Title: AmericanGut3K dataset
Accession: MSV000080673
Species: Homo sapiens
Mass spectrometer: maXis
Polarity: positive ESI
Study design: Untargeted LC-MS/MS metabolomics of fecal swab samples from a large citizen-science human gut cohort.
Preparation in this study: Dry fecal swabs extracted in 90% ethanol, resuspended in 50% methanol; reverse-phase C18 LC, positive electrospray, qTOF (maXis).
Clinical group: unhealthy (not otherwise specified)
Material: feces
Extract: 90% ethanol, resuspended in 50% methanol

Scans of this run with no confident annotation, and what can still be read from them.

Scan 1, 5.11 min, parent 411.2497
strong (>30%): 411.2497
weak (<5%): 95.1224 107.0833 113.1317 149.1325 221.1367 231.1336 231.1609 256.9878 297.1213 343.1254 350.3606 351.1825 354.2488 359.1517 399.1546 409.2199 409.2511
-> Tentative composition C24H36NaO4+. This scan alone may not settle the call.

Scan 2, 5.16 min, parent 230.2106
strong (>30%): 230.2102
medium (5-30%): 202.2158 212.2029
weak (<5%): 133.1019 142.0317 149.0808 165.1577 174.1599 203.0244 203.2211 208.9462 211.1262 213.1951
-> Ion formula C13H28NO2+; adduct and structure open. This scan alone may not settle the call.

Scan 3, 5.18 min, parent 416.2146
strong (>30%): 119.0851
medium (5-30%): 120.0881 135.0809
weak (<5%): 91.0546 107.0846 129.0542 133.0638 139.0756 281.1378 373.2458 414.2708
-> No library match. No formula scored well. Fragments with one fitting formula: 135.0809 C9H11O+, 119.0851 C9H11+.

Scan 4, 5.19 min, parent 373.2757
strong (>30%): 355.2635 [C24H35O2+ (H2O lost)]
medium (5-30%): 147.1138 161.1336 185.1348 188.1501 195.1389 199.1450 201.1638 [C15H21+] 213.1627 [C16H21+] 225.1665 227.1811 241.1935 [C18H25+] 255.2093 [C19H27+] 261.1837 [C17H25O2+] 319.2440 337.2516 [C24H33O+ (2 H2O lost)] 356.2637 373.2712 [C24H37O3+ (precursor)]
-> Tentative composition C24H37O3+.

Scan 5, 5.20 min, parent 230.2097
strong (>30%): 202.2169 [C12H28NO+ (CO lost)] 230.2116 [C13H28NO2+ (precursor)]
medium (5-30%): 142.1228 [C8H16NO+ (C5H12O lost)] 184.2071 203.2180 212.2034
weak (<5%): 133.0875 181.9476 184.1706 201.1504 202.1623 204.9693 213.1998
-> Likely formula C13H27NO2 ([M+H]+, ion C13H28NO2+). This scan alone may not settle the call.

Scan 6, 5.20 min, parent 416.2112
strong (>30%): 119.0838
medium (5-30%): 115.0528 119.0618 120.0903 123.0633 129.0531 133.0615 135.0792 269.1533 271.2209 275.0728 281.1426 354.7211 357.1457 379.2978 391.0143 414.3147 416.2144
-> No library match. No formula scored well.

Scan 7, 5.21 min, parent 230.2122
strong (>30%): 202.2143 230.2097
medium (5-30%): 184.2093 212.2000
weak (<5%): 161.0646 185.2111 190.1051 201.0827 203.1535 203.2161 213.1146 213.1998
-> Ion formula C13H28NO2+; adduct and structure open. This scan alone may not settle the call.

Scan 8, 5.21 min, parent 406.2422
strong (>30%): 149.1329 [C11H17+]
medium (5-30%): 95.0834 107.0871 121.1009 [C9H13+] 133.0975 136.9312 148.1205 149.1102 150.1331 182.0670 225.1743 227.1610 242.9712 270.1739 273.0057 329.1937 [C17H29O6+ (C2H7NO2 lost)] 353.2470 373.2806
-> Tentative composition C19H36NO8+. This scan alone may not settle the call.
